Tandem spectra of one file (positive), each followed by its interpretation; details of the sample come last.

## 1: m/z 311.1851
* 57.070 -> 15 <C4H9+>
* 84.960 -> 4
* 108.044 -> 5
* 126.961 -> 4
* 153.055 -> 8 <C8H9O3+ (loss of C9H18O2)>
* 156.012 -> 5
* 156.077 -> 7
* 181.049 -> 5 <C9H9O4+ (loss of C8H18O)>
* 191.059 -> 12
* 191.106 -> 5 <C12H15O2+ (loss of C5H12O3)>
* 209.117 -> 100 <C12H17O3+ (loss of C5H10O2)>
* 210.121 -> 4
* 237.112 -> 77 <C13H17O4+ (loss of C4H10O)>
* 247.086 -> 15
* 255.122 -> 16 <C13H19O5+ (loss of C4H8)>
* 263.050 -> 4
* 293.210 -> 4
* 311.183 -> 4 <precursor>
C17H27O5+; most likely C17H26O5 as [M+H]+. No structure assigned. RT = 376 s

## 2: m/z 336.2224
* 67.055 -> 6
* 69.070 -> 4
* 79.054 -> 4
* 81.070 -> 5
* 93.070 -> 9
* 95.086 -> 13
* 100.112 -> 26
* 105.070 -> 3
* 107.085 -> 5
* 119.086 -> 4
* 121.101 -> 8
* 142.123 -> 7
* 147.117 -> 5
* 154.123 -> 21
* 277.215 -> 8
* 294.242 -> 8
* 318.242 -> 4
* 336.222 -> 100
Low-mass fragments fit 121.101 C9H13+, 119.086 C9H11+, 107.085 C8H11+, 105.070 C8H9+, 100.112 C6H14N+, 95.086 C7H11+, 93.070 C7H9+, 81.070 C6H9+, 79.054 C6H7+, 69.070 C5H9+, 67.055 C5H7+. No confident formula. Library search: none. RT = 380 s

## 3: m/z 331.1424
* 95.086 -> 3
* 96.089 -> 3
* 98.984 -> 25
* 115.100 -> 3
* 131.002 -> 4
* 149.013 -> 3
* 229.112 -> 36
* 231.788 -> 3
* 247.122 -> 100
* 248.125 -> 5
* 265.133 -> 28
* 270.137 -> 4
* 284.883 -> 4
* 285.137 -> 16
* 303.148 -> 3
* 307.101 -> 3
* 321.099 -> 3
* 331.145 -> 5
Losses from the precursor: CH2O2 to 285.137. Ranked ion formulas (unconfirmed): C12H29O6P2+ (62% of fragment height). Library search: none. RT = 381 s

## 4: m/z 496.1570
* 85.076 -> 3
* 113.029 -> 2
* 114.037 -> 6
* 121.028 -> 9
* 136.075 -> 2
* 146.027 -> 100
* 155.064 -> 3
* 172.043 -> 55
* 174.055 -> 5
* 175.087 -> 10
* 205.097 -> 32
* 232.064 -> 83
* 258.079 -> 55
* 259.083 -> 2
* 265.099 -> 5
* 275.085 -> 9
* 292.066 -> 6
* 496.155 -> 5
Ranked ion formulas (unconfirmed): C22H30N3O6S2+ (97% of fragment height). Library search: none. RT = 383 s

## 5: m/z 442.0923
* 70.065 -> 19 <C4H8N+>
* 73.011 -> 22 <C3H5S+>
* 100.021 -> 33 <C4H6NS+>
* 111.092 -> 14 <C6H11N2+>
* 113.029 -> 33
* 114.037 -> 39 <C5H8NS+>
* 121.028 -> 28 <C7H5O2+>
* 126.037 -> 26 <C6H8NS+>
* 131.994 -> 17 <C4H6NS2+>
* 143.064 -> 33 <C6H11N2S+>
* 150.005 -> 15 <C4H8NOS2+>
* 155.064 -> 23 <C7H11N2S+>
* 175.087 -> 14 <C10H11N2O+>
* 177.999 -> 32 <C5H8NO2S2+>
* 205.098 -> 27 <C11H13N2O2+>
* 217.046 -> 18 <C8H13N2OS2+>
* 275.084 -> 100 <C14H15N2O2S+ (loss of C4H9NO2S2)>
* 424.082 -> 16 <C18H22N3O3S3+ (loss of H2O)>
C18H24N3O4S3+; most likely C18H23N3O4S3 as [M+H]+. No structure assigned. RT = 386 s

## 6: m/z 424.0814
* 70.065 -> 15 <C4H8N+>
* 72.081 -> 11 <C4H10N+>
* 73.011 -> 32 <C3H5S+>
* 84.045 -> 12 <C4H6NO+>
* 86.097 -> 8 <C5H12N+>
* 111.092 -> 11 <C6H11N2+>
* 113.029 -> 52
* 114.037 -> 40 <C5H8NS+>
* 121.028 -> 10 <C7H5O2+>
* 143.064 -> 11 <C6H11N2S+>
* 155.063 -> 24 <C7H11N2S+>
* 175.087 -> 12 <C10H11N2O+>
* 186.004 -> 5 <C7H8NOS2+>
* 203.081 -> 9 <C11H11N2O2+>
* 205.097 -> 29 <C11H13N2O2+>
* 275.084 -> 100 <C14H15N2O2S+ (loss of C4H7NOS2)>
* 378.095 -> 10 <C17H20N3O3S2+ (loss of CH2S)>
* 424.081 -> 17 <precursor>
Tentative composition C18H22N3O3S3+. This ion alone may not settle the call. RT = 386 s

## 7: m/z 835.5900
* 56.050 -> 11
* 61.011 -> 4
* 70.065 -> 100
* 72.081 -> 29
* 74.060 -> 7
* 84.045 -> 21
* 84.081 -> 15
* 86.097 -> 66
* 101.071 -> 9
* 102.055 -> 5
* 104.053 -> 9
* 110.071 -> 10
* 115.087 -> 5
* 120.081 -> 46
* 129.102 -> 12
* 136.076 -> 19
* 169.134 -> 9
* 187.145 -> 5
Low-mass fragments fit 169.134 C9H17N2O+, 136.076 C8H10NO+, 129.102 C6H13N2O+, 120.081 C8H10N+, 110.071 C5H8N3+, 102.055 C4H8NO2+, 101.071 C4H9N2O+, 86.097 C5H12N+, 84.081 C5H10N+, 84.045 C4H6NO+, 74.060 C3H8NO+, 72.081 C4H10N+, 70.065 C4H8N+, 56.050 C3H6N+. Often a marker: 136.076 (tyrosine immonium), 120.081 (phenylalanine immonium), 86.097 (leucine or isoleucine immonium); isomers are possible. No confident formula. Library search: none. RT = 386 s

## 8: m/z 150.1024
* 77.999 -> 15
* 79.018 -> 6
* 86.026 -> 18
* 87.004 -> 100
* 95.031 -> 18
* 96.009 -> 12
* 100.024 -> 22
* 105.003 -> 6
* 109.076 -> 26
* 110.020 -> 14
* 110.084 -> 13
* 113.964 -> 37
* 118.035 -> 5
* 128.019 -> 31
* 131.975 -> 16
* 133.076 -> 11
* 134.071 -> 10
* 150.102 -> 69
Tentative composition C8H12N3+. This spectrum alone may not be enough to confirm it. Some main peaks are unassigned, so the spectrum may be mixed. RT = 388 s

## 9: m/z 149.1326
* 56.050 -> 5
* 79.018 -> 6
* 79.054 -> 6 <C6H7+ (loss of C5H10)>
* 81.045 -> 5
* 86.006 -> 6
* 86.026 -> 7
* 93.070 -> 26 <C7H9+ (loss of C4H8)>
* 95.031 -> 8
* 107.085 -> 68 <C8H11+ (loss of C3H6)>
* 108.056 -> 15
* 108.081 -> 4
* 109.076 -> 18
* 110.084 -> 14
* 119.086 -> 4 <C9H11+ (loss of C2H6)>
* 121.028 -> 27
* 121.101 -> 75 <C9H13+ (loss of C2H4)>
* 133.101 -> 25 <C10H13+ (loss of CH4)>
* 149.132 -> 100 <precursor>
The ion is C11H17+. A better scan would help confirm this. RT = 392 s

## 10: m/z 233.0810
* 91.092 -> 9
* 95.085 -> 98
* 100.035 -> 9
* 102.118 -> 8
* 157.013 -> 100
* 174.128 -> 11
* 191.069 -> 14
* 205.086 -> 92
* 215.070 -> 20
Losses from the precursor: H2O to 215.070, CO to 205.086. Low-mass fragments fit 95.085 C7H11+. No confident formula. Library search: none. RT = 392 s

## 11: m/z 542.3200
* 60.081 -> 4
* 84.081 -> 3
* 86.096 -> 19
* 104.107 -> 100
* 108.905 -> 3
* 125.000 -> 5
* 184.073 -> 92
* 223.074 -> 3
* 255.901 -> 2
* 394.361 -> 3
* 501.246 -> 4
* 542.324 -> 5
Low-mass fragments fit 104.107 C5H14NO+, 86.096 C5H12N+. Often a marker: 104.107 (choline); isomers are possible. Ranked ion formulas (unconfirmed): C26H50NNaO7P+ (82% of fragment height). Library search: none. RT = 397 s

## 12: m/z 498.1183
* 85.076 -> 4 <C4H9N2+>
* 100.022 -> 22 <C4H6NS+>
* 102.037 -> 4 <C4H8NS+>
* 114.037 -> 5 <C5H8NS+>
* 121.028 -> 7 <C7H5O2+>
* 126.037 -> 38 <C6H8NS+>
* 143.064 -> 7 <C6H11N2S+>
* 160.025 -> 6
* 175.087 -> 7 <C10H11N2O+>
* 205.097 -> 27 <C11H13N2O2+>
* 206.030 -> 10 <C7H12NO2S2+>
* 232.046 -> 9 <C9H14NO2S2+>
* 234.025 -> 100 <C8H12NO3S2+>
* 235.029 -> 5
* 260.041 -> 38 <C10H14NO3S2+>
* 265.100 -> 4
* 275.084 -> 6 <C14H15N2O2S+>
* 498.118 -> 5 <precursor>
C21H28N3O5S3+; most likely C21H27N3O5S3 as [M+H]+. No structure assigned. RT = 407 s

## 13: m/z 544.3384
* 60.081 -> 4
* 86.096 -> 19 <C5H12N+>
* 104.107 -> 63 <C5H14NO+>
* 105.111 -> 2
* 125.000 -> 3
* 146.982 -> 4
* 167.982 -> 2
* 184.073 -> 100 <C5H15NO4P+>
* 185.076 -> 3
* 207.998 -> 5
* 337.277 -> 3
* 338.269 -> 2
* 484.252 -> 4
* 544.335 -> 2 <precursor>
A weak lead: LPC 20:4, C28H50NO7P, [M+H]+. RT = 408 s

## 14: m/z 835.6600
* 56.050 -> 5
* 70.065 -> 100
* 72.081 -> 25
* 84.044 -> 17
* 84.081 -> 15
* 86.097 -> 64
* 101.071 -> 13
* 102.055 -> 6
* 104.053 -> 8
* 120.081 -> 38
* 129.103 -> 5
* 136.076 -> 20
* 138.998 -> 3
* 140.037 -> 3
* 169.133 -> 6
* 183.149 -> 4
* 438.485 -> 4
Low-mass fragments fit 136.076 C8H10NO+, 120.081 C8H10N+, 102.055 C4H8NO2+, 101.071 C4H9N2O+, 86.097 C5H12N+, 84.081 C5H10N+, 84.044 C4H6NO+, 72.081 C4H10N+, 70.065 C4H8N+. Often a marker: 136.076 (tyrosine immonium), 120.081 (phenylalanine immonium), 86.097 (leucine or isoleucine immonium); isomers are possible. No confident formula. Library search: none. RT = 408 s

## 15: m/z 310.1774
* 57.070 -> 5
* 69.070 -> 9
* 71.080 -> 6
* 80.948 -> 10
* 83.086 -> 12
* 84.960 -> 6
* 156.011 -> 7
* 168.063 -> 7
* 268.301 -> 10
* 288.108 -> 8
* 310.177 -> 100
Tentative composition C18H25NNaO2+. This ion alone may not settle the call. RT = 409 s

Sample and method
Source given for the study: food fermentation metagenome
Acquired on: Q Exactive
Preparation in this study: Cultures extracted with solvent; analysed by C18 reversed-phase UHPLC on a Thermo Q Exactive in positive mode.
Method: C18 RP-UHPLC positive, Q Exactive
Project: cheese cultures - Jan 2018
